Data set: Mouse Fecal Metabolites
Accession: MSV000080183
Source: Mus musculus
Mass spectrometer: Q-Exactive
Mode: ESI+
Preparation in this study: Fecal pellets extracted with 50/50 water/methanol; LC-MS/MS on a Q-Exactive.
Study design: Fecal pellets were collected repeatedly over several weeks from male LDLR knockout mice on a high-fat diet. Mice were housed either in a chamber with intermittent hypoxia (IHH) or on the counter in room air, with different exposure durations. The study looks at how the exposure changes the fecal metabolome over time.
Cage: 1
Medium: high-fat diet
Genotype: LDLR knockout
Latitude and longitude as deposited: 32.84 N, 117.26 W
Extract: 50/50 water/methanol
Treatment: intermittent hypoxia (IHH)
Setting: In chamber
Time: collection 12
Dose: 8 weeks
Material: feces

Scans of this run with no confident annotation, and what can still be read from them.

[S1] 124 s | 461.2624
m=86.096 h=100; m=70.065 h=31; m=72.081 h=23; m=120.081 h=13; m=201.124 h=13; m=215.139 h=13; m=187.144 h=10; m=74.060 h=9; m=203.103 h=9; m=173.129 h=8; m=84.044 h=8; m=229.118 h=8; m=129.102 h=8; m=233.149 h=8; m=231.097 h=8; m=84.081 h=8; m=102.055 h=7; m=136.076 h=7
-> Likely formula C20H36N4O8 ([M+H]+, ion C20H37N4O8+). This scan alone may not settle the call. (p = 0.87).
Assigned peaks: 233.149 C10H21N2O4+; 231.097 C9H15N2O5+; 229.118 C10H17N2O4+; 215.139 C10H19N2O3+; 203.103 C8H15N2O4+; 201.124 C9H17N2O3+; 187.144 C9H19N2O2+; 173.129 C8H17N2O2+; 136.076 C8H10NO+; 129.102 C6H13N2O+; 120.081 C8H10N+; 102.055 C4H8NO2+; 86.096 C5H12N+; 84.081 C5H10N+; 84.044 C4H6NO+; 74.060 C3H8NO+; 72.081 C4H10N+; 70.065 C4H8N+

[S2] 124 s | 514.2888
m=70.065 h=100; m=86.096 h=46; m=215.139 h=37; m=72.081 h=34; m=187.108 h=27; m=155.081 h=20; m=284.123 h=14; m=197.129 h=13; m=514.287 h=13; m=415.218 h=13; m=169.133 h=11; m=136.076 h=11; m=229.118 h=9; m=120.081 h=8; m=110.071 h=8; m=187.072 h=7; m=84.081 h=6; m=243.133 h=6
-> Likely formula C23H39N5O8 ([M+H]+, ion C23H40N5O8+). This scan alone may not settle the call. (p = 0.87).
Assigned peaks: 514.287 C23H40N5O8+ precursor; 415.218 C18H31N4O7+ loss of C5H9NO; 284.123 C12H18N3O5+; 243.133 C11H19N2O4+; 229.118 C10H17N2O4+; 215.139 C10H19N2O3+; 197.129 C10H17N2O2+; 187.108 C8H15N2O3+; 187.072 C7H11N2O4+; 169.133 C9H17N2O+; 155.081 C7H11N2O2+; 136.076 C8H10NO+; 120.081 C8H10N+; 110.071 C5H8N3+; 86.096 C5H12N+; 84.081 C5H10N+; 72.081 C4H10N+; 70.065 C4H8N+

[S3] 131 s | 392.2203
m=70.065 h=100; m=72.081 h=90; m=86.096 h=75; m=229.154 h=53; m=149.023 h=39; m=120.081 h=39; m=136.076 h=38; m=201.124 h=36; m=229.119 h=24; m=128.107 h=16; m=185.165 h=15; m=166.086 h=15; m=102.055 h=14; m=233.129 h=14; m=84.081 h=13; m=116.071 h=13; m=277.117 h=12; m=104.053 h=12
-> Tentatively Tyr-Pro-Ile, CCC(C)C(NC(=O)C1CCCN1C(=O)C(N)Cc1ccc(O)cc1)C(=O)O or a related isomer (C20H29N3O5, [M+H]+). (p = 0.50).
Assigned peaks: 277.117 C14H17N2O4+; 233.129 C13H17N2O2+; 229.154 C11H21N2O3+; 229.119 C10H17N2O4+; 201.124 C9H17N2O3+; 185.165 C10H21N2O+; 166.086 C9H12NO2+; 149.023 C8H5O3+; 136.076 C8H10NO+; 128.107 C7H14NO+; 120.081 C8H10N+; 116.071 C5H10NO2+; 102.055 C4H8NO2+; 86.096 C5H12N+; 84.081 C5H10N+; 72.081 C4H10N+; 70.065 C4H8N+

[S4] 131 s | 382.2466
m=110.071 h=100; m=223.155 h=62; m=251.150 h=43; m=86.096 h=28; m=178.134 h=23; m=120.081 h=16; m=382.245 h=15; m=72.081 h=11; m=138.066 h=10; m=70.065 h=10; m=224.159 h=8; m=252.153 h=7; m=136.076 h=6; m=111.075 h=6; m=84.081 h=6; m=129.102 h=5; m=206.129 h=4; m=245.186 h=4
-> Tentatively CCC(C)C(NC(=O)C(Cc1cnc[nH]1)NC(=O)C(N)CC(C)C)C(=O)O or a related isomer (C18H31N5O4, [M+H]+). (p = 0.52).
Assigned peaks: 382.245 C18H32N5O4+ precursor; 251.150 C12H19N4O2+; 223.155 C11H19N4O+; 178.134 C10H16N3+; 138.066 C6H8N3O+; 136.076 C8H10NO+; 129.102 C6H13N2O+; 120.081 C8H10N+; 110.071 C5H8N3+; 86.096 C5H12N+; 84.081 C5H10N+; 72.081 C4H10N+; 70.065 C4H8N+

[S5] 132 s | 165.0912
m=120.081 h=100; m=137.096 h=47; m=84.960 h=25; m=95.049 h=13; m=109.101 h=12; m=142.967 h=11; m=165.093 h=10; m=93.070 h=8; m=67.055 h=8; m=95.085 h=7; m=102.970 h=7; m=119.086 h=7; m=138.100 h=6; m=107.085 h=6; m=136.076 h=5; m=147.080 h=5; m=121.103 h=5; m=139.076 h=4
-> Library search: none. No confident formula. Losses from the precursor: CO to 137.096. By mass alone: 120.081 C8H10N+, 119.086 C9H11+, 109.101 C8H13+, 107.085 C8H11+, 95.085 C7H11+, 93.070 C7H9+, 67.055 C5H7+. Possible markers: 120.081 (phenylalanine immonium).

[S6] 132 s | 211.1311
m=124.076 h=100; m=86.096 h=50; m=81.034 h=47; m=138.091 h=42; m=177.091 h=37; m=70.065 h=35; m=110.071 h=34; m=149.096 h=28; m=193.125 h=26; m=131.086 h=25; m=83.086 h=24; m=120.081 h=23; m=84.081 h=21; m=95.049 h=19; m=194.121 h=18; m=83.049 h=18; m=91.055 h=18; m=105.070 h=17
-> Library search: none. No confident formula. By mass alone: 105.070 C8H9+, 86.096 C5H12N+, 83.086 C6H11+. Possible markers: 86.096 (leucine or isoleucine immonium).

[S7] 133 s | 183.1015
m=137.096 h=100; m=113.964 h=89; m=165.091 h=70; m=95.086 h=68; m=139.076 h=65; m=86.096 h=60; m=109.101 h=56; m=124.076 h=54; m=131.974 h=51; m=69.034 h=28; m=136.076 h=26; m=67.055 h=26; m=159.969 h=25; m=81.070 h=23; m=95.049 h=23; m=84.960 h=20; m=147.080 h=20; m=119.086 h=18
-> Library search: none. No confident formula. Losses from the precursor: H2O to 165.091, 2 H2O to 147.080, CH2O2 to 137.096, C2H2O3 to 109.101. By mass alone: 119.086 C9H11+, 109.101 C8H13+, 95.086 C7H11+, 81.070 C6H9+, 67.055 C5H7+.

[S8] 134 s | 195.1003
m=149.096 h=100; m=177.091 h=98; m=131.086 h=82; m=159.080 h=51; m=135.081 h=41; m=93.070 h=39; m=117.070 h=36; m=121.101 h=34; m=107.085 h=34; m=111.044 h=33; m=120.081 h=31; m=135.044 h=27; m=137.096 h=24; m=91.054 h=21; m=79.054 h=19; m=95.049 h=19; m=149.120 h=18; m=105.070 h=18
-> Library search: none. No confident formula. Losses from the precursor: H2O to 177.091, 2 H2O to 159.080, CH2O2 to 149.096, C2H4O2 to 135.081. By mass alone: 131.086 C10H11+, 121.101 C9H13+, 120.081 C8H10N+, 117.070 C9H9+, 107.085 C8H11+, 105.070 C8H9+, 93.070 C7H9+, 91.054 C7H7+, 79.054 C6H7+. Possible markers: 120.081 (phenylalanine immonium), 91.054 (benzyl or tropylium).

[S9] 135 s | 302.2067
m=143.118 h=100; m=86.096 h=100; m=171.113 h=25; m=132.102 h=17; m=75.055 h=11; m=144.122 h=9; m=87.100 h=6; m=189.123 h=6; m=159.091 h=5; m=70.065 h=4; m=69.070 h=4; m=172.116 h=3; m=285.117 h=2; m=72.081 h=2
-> Tentatively Gly-Leu-Ile, CCC(C)C(NC(=O)C(CC(C)C)NC(=O)CN)C(=O)O or a related isomer (C14H27N3O4, [M+H]+). (p = 0.50).
Candidates for C14H27N3O4 [M+H]+, with the chance of each: Gly-Ile-Ile, CCC(C)C(NC(=O)C(NC(=O)CN)C(C)CC)C(=O)O (0.17); Gly-Leu-Ile, CCC(C)C(NC(=O)C(CC(C)C)NC(=O)CN)C(=O)O (0.05); Gly-Ile-Leu, CCC(C)C(NC(=O)CN)C(=O)NC(CC(C)C)C(=O)O (0.04); something else (0.74)
Assigned peaks: 189.123 C8H17N2O3+; 171.113 C8H15N2O2+; 159.091 C10H11N2+; 143.118 C7H15N2O+; 132.102 C6H14NO2+; 86.096 C5H12N+; 75.055 C2H7N2O+

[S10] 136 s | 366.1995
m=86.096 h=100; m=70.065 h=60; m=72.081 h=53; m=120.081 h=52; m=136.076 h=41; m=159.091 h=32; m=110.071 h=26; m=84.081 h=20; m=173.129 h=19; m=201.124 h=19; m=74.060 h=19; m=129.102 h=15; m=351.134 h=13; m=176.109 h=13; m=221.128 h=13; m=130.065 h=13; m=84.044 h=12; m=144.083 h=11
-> Tentatively Ser-Ile-Phe, CCC(C)C(NC(=O)C(N)CO)C(=O)NC(Cc1ccccc1)C(=O)O or a related isomer (C18H27N3O5, [M+H]+). (p = 0.52).
Assigned peaks: 221.128 C12H17N2O2+; 201.124 C9H17N2O3+; 173.129 C8H17N2O2+; 159.091 C10H11N2+; 136.076 C8H10NO+; 130.065 C9H8N+; 129.102 C6H13N2O+; 120.081 C8H10N+; 110.071 C5H8N3+; 86.096 C5H12N+; 84.081 C5H10N+; 84.044 C4H6NO+; 74.060 C3H8NO+; 72.081 C4H10N+; 70.065 C4H8N+

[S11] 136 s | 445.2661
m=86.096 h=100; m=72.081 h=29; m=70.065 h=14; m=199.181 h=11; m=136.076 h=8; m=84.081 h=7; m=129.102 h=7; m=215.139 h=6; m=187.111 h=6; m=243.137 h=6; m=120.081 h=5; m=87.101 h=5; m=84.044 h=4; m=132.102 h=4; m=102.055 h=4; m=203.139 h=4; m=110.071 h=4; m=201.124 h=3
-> Likely formula C20H36N4O7 ([M+H]+, ion C20H37N4O7+). This scan alone may not settle the call. (p = 0.84).
Assigned peaks: 243.137 C16H19O2+; 215.139 C10H19N2O3+; 199.181 C11H23N2O+; 136.076 C8H10NO+; 132.102 C6H14NO2+; 129.102 C6H13N2O+; 120.081 C8H10N+; 102.055 C4H8NO2+; 86.096 C5H12N+; 84.081 C5H10N+; 84.044 C4H6NO+; 72.081 C4H10N+; 70.065 C4H8N+

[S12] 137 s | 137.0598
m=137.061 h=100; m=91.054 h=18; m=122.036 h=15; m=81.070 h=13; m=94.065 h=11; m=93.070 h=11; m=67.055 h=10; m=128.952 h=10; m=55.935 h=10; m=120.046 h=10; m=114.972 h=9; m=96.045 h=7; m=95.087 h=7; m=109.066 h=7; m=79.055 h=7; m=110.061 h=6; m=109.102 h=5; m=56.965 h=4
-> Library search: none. No confident formula. Losses from the precursor: CO to 109.066, CO2 to 93.070, CH2O2 to 91.054. By mass alone: 109.066 C7H9O+, 96.045 C5H6NO+, 93.070 C7H9+, 91.054 C7H7+, 81.070 C6H9+, 79.055 C6H7+, 67.055 C5H7+. Possible markers: 91.054 (benzyl or tropylium).

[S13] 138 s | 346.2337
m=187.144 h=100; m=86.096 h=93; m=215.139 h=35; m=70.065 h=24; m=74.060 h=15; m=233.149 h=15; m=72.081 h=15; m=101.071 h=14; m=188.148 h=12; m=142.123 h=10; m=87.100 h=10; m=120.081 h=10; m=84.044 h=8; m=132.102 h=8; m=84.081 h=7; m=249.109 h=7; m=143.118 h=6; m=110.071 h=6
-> Tentatively Thr-Leu-Ile, CCC(C)C(NC(=O)C(CC(C)C)NC(=O)C(N)C(C)O)C(=O)O or a related isomer (C16H31N3O5, [M+H]+). Likely class: Polypeptides. (p = 0.52).
Candidates for C16H31N3O5 [M+H]+, with the chance of each: Thr-Ile-Ile, CCC(C)C(NC(=O)C(NC(=O)C(N)C(C)O)C(C)CC)C(=O)O (0.13); Thr-Ile-Leu, CCC(C)C(NC(=O)C(N)C(C)O)C(=O)NC(CC(C)C)C(=O)O (0.07); Thr-Leu-Ile, CCC(C)C(NC(=O)C(CC(C)C)NC(=O)C(N)C(C)O)C(=O)O (0.05); something else (0.75)
Assigned peaks: 233.149 C10H21N2O4+; 215.139 C10H19N2O3+; 187.144 C9H19N2O2+; 143.118 C7H15N2O+; 142.123 C8H16NO+; 132.102 C6H14NO2+; 120.081 C8H10N+; 110.071 C5H8N3+; 101.071 C4H9N2O+; 86.096 C5H12N+; 84.081 C5H10N+; 84.044 C4H6NO+; 74.060 C3H8NO+; 72.081 C4H10N+; 70.065 C4H8N+

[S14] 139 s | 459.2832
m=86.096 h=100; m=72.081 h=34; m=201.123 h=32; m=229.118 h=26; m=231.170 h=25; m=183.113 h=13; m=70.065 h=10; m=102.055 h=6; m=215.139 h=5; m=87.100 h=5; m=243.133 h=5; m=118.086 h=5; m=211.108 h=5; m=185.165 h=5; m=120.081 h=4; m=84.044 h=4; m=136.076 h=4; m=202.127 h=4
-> Tentative composition C21H39N4O7+. (p = 0.70).
Assigned peaks: 243.133 C11H19N2O4+; 231.170 C11H23N2O3+; 229.118 C10H17N2O4+; 215.139 C10H19N2O3+; 211.108 C10H15N2O3+; 201.123 C9H17N2O3+; 185.165 C10H21N2O+; 183.113 C9H15N2O2+; 120.081 C8H10N+; 118.086 C5H12NO2+; 102.055 C4H8NO2+; 86.096 C5H12N+; 84.044 C4H6NO+; 72.081 C4H10N+; 70.065 C4H8N+

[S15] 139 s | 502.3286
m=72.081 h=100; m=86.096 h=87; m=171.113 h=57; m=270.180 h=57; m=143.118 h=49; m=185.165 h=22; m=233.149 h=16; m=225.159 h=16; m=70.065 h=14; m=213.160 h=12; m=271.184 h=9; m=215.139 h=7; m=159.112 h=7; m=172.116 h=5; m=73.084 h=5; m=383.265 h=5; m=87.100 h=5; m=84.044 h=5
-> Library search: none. No confident formula. By mass alone: 86.096 C5H12N+, 72.081 C4H10N+, 70.065 C4H8N+. Possible markers: 86.096 (leucine or isoleucine immonium).

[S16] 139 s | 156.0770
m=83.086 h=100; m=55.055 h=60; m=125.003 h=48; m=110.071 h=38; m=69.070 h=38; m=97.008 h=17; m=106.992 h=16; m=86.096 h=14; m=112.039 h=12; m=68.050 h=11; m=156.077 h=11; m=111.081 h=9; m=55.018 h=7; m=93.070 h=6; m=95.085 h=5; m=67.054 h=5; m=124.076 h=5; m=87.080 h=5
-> The ion is C6H10N3O2+. Some main peaks are unassigned, so the spectrum may be mixed.

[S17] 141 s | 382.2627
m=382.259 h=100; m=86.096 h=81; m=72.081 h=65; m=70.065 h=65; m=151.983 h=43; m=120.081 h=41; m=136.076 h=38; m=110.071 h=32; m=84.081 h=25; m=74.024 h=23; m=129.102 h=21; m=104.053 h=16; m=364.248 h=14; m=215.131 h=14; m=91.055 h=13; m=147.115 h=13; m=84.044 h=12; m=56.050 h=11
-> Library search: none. No confident formula. By mass alone: 120.081 C8H10N+, 91.055 C7H7+, 86.096 C5H12N+, 84.081 C5H10N+, 84.044 C4H6NO+, 74.024 C2H4NO2+, 72.081 C4H10N+, 70.065 C4H8N+, 56.050 C3H6N+. Possible markers: 120.081 (phenylalanine immonium), 91.055 (benzyl or tropylium), 86.096 (leucine or isoleucine immonium).

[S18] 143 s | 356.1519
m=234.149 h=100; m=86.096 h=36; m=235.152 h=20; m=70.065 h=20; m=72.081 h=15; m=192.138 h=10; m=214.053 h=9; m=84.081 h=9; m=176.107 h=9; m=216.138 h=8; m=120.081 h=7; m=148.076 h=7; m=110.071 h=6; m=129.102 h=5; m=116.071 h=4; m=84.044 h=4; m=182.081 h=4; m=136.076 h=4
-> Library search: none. Candidate ion formulas, none certain: C17H26NO5S+ (score 0.36, explains 90%). By mass alone: 120.081 C8H10N+, 86.096 C5H12N+, 84.081 C5H10N+, 72.081 C4H10N+, 70.065 C4H8N+. Possible markers: 86.096 (leucine or isoleucine immonium), 70.065 (proline immonium).

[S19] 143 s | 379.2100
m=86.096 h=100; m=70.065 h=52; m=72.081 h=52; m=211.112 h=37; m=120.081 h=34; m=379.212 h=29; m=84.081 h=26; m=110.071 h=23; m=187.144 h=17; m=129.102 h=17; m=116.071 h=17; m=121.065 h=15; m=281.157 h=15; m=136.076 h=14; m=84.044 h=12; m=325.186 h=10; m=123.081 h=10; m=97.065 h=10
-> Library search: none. No confident formula. By mass alone: 120.081 C8H10N+, 116.071 C5H10NO2+, 86.096 C5H12N+, 84.081 C5H10N+, 84.044 C4H6NO+, 72.081 C4H10N+, 70.065 C4H8N+. Possible markers: 120.081 (phenylalanine immonium), 86.096 (leucine or isoleucine immonium), 84.081 (lysine or pipecolate immonium).

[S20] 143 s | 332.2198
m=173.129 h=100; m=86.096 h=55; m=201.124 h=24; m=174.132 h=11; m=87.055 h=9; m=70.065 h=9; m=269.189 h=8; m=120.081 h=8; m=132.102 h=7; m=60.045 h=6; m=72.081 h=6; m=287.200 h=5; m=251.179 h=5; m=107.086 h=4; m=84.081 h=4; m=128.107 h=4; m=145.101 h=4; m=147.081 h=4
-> Tentatively Ser-Ile-Leu, CCC(C)C(NC(=O)C(N)CO)C(=O)NC(CC(C)C)C(=O)O or a related isomer (C15H29N3O5, [M+H]+). (p = 0.51).
Assigned peaks: 201.124 C9H17N2O3+; 173.129 C8H17N2O2+; 132.102 C6H14NO2+; 128.107 C7H14NO+; 120.081 C8H10N+; 107.086 C8H11+; 87.055 C3H7N2O+; 86.096 C5H12N+; 84.081 C5H10N+; 72.081 C4H10N+; 70.065 C4H8N+; 60.045 C2H6NO+

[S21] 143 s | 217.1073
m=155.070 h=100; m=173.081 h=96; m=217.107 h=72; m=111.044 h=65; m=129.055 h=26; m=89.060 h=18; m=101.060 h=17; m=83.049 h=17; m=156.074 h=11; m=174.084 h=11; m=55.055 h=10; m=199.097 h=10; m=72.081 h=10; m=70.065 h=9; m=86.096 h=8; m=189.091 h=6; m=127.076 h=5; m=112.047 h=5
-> [M+H]+ of C10H16O5; best candidate, uncertain: Lactone G (AA-DEG), O=C1CCCCC(=O)OCCOCCO1. (p = 0.61).
Candidates for C10H16O5 [M+H]+, with the chance of each: Lactone G (AA-DEG), O=C1CCCCC(=O)OCCOCCO1 (0.61); something else (0.39)
Assigned peaks: 217.107 C10H17O5+ precursor; 199.097 C10H15O4+ loss of H2O; 173.081 C8H13O4+ loss of C2H4O; 155.070 C8H11O3+ loss of C2H6O2; 129.055 C6H9O3+ loss of C4H8O2; 127.076 C7H11O2+ loss of C3H6O3; 111.044 C6H7O2+; 101.060 C5H9O2+; 89.060 C4H9O2+; 83.049 C5H7O+; 55.055 C4H7+

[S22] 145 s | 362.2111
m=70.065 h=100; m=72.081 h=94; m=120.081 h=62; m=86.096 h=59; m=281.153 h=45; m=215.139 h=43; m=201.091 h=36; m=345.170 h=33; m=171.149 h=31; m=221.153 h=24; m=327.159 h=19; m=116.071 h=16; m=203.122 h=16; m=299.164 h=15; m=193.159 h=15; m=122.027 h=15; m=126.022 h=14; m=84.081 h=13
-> Tentative composition C16H32N3O4S+. This scan alone may not settle the call. (p = 0.71).
Candidates for C16H31N3O4S [M+H]+, with the chance of each: Met-Ile-Val, CCC(C)C(NC(=O)C(N)CCSC)C(=O)NC(C(=O)O)C(C)C (0.07); Met-Leu-Val, CSCCC(N)C(=O)NC(CC(C)C)C(=O)NC(C(=O)O)C(C)C (0.06); something else (0.87)
Assigned peaks: 281.153 C11H25N2O4S+ loss of C5H7N; 221.153 C14H21O2+; 215.139 C10H19N2O3+; 203.122 C9H19N2OS+; 193.159 C13H21O+; 171.149 C9H19N2O+; 126.022 C2H8NO3S+; 122.027 C3H8NO2S+; 120.081 C8H10N+; 116.071 C5H10NO2+; 86.096 C5H12N+; 84.081 C5H10N+; 72.081 C4H10N+; 70.065 C4H8N+

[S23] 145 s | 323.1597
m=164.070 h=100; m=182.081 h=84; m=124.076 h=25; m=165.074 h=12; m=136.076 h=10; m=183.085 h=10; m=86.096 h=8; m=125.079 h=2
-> Tentative composition C16H23N2O5+. (p = 0.51).
Assigned peaks: 182.081 C9H12NO3+; 164.070 C9H10NO2+; 136.076 C8H10NO+; 124.076 C7H10NO+; 86.096 C5H12N+

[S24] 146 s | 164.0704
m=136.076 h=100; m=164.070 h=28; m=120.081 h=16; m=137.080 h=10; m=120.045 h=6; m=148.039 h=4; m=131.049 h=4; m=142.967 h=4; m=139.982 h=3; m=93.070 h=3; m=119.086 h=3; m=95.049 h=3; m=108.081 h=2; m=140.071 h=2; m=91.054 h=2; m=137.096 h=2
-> Tentatively Tyrosine, NC(Cc1ccc(O)cc1)C(=O)O or a related isomer (C9H11NO3, [M+H-H2O]+). (p = 0.57).
Candidates for C9H11NO3 [M+H-H2O]+, with the chance of each: Tyrosine, NC(Cc1ccc(O)cc1)C(=O)O (0.07); 3-Hydroxyphenylalanine, NC(Cc1cccc(O)c1)C(=O)O (0.03); something else (0.90)
Assigned peaks: 164.070 C9H10NO2+ precursor; 148.039 C8H6NO2+ loss of CH4; 136.076 C8H10NO+ loss of CO; 120.081 C8H10N+ loss of CO2; 120.045 C7H6NO+ loss of C2H4O

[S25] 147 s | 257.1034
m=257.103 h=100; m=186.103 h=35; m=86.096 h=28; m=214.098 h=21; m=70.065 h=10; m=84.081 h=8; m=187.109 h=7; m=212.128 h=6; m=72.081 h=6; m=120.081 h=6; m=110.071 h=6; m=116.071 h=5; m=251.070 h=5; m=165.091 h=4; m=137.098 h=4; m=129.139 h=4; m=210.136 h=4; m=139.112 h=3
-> [M+H]+ of C13H12N4O2; best candidate, uncertain: Lumiflavin, Cc1cc2nc3c(O)nc(=O)nc-3n(C)c2cc1C. (p = 0.58).
Candidates for C13H12N4O2 [M+H]+, with the chance of each: Lumiflavin, Cc1cc2nc3c(O)nc(=O)nc-3n(C)c2cc1C (0.58); 1,7,8-trimethylbenzo[g]pteridine-2,4-dione, Cc1cc2nc3c(=O)[nH]c(=O)n(C)c3nc2cc1C (0.03); 8,9,10-trimethylbenzo[g]pteridine-2,4-dione, Cc1ccc2nc3c(=O)[nH]c(=O)nc-3n(C)c2c1C (0.03); something else (0.36)
Assigned peaks: 257.103 C13H13N4O2+ precursor; 214.098 C12H12N3O+ loss of HNCO; 187.109 C11H13N3+•; 186.103 C11H12N3+ loss of C2HNO2; 120.081 C8H10N+; 110.071 C5H8N3+; 70.065 C4H8N+
